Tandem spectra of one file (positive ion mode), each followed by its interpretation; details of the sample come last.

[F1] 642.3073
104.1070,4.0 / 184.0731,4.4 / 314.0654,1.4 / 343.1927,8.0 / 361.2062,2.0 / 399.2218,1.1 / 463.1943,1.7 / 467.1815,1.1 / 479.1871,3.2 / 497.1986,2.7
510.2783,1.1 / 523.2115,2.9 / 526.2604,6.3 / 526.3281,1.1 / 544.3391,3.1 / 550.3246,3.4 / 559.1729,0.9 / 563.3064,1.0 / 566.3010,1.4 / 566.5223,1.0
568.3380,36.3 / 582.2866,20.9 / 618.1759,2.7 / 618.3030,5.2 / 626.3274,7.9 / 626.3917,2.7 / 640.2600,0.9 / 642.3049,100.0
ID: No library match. No confident formula. Mass differences fit C2H4O2 to 582.2866. Fragments with one fitting formula: 104.1070 C5H14NO+. Retention 74 s.

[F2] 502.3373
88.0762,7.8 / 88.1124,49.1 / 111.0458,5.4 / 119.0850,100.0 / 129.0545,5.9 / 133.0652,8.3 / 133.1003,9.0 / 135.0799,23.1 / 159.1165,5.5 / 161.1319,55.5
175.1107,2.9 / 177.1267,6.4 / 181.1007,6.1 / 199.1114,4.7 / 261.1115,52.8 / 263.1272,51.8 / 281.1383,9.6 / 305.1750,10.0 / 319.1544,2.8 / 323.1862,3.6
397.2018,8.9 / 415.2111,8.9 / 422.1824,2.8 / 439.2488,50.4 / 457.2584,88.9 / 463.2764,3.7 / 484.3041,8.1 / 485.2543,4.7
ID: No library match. No confident formula. Fragments with one fitting formula: 161.1319 C12H17+, 159.1165 C12H15+, 119.0850 C9H11+, 88.1124 C5H14N+, 88.0762 C4H10NO+. Retention 62 s.

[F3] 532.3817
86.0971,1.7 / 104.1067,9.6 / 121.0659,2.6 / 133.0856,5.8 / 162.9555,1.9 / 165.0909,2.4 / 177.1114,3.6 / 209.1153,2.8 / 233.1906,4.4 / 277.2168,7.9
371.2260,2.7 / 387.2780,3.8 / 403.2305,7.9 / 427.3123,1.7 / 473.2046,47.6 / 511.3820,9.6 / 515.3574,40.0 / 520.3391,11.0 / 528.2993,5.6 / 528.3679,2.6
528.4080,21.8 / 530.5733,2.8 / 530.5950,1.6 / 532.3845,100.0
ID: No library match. No confident formula. Mass differences fit NH3 to 515.3574. Fragments with one fitting formula: 121.0659 C8H9O+, 104.1067 C5H14NO+. Commonly read as 104.1067 (choline), though other structures fit. Retention 69 s.

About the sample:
Run type: pooled QC
Study: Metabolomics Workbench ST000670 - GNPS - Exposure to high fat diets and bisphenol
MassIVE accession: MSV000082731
